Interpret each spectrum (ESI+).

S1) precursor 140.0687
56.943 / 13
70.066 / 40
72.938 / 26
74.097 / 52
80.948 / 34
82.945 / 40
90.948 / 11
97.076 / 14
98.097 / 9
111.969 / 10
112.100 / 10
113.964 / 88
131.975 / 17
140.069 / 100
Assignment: Fragments with one fitting formula: 70.066 C4H8N+. Observed at 28 s.

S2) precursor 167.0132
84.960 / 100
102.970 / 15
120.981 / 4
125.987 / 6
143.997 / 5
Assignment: Reads as inorganic or metal-containing ion. Observed at 9 s.

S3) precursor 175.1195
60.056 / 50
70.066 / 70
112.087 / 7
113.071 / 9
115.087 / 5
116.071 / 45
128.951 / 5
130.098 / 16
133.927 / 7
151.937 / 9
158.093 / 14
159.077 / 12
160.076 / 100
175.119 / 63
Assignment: [M+H]+ of C6H14N4O2, probably Arginine, NC(N)=NCCCC(N)C(=O)O. Class: Carboxylic acids and derivatives. Observed at 27 s.
Structure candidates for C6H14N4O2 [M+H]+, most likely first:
  Arginine, NC(N)=NCCCC(N)C(=O)O: 0.79
  something else: 0.21
Assigned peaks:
  70.066: C4H8N+
  112.087: C5H10N3+ loss of CH5NO2
  113.071: C5H9N2O+ loss of CH6N2O
  115.087: C5H11N2O+ loss of CH4N2O
  116.071: C5H10NO2+ from *CCCC(N)C(=O)O
  130.098: C5H12N3O+ loss of CH3NO
  158.093: C6H12N3O2+ loss of NH3
  175.119: C6H15N4O2+ precursor

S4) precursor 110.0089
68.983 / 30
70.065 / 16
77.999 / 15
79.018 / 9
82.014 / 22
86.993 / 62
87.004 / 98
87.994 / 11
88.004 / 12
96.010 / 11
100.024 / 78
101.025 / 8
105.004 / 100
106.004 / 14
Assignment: Probably not a sample metabolite as such: magnesium adduct ion, MgC3H4NO2+. Observed at 5 s.

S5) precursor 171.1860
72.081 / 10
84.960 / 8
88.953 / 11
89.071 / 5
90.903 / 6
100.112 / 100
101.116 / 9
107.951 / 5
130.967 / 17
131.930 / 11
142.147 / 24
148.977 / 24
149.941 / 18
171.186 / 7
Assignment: C10H23N2+; most likely C10H22N2 as [M+H]+. No structure assigned. Observed at 41 s.
Structure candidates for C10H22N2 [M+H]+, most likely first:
  N,N,N',N'-tetraethylethene-1,2-diamine, CCN(C=CN(CC)CC)CC: 0.17
  something else: 0.83
Assigned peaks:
  72.081: C4H10N+ loss of C6H13N
  100.112: C6H14N+ loss of C4H9N
  171.186: C10H23N2+ precursor

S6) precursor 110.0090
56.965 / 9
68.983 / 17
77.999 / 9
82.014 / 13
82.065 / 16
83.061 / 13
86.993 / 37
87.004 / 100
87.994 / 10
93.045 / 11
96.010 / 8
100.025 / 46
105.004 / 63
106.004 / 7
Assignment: Probably not a sample metabolite as such: magnesium adduct ion, MgC3H4NO2+. Observed at 31 s.

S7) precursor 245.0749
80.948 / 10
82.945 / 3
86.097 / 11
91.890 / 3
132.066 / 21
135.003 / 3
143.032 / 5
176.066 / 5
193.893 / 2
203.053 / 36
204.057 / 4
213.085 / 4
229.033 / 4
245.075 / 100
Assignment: Best ion formula, uncertain: C7H14N2NaO6+. Observed at 27 s.
Structure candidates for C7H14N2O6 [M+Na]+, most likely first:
  N#CNC(O)C(O)C(O)C(O)C(O)CO (in silico): 0.12
  something else: 0.88
Assigned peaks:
  86.097: C5H12N+
  132.066: C5H10NO3+
  135.003: C2H3N2O5+
  143.032: C4H8NaO4+
  203.053: C6H12NaO6+ loss of CH2N2
  245.075: C7H14N2NaO6+ precursor

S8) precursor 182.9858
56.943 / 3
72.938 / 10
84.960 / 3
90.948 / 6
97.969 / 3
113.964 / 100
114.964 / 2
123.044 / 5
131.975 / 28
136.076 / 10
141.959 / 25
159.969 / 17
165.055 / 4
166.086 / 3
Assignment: Reads as inorganic or metal-containing ion. Observed at 34 s.

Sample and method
Organism or sample type: Homo sapiens
MS platform: Q Exactive
Material: serum
Project: U19 T1000 Serum Untargeted Metabolomics
MassIVE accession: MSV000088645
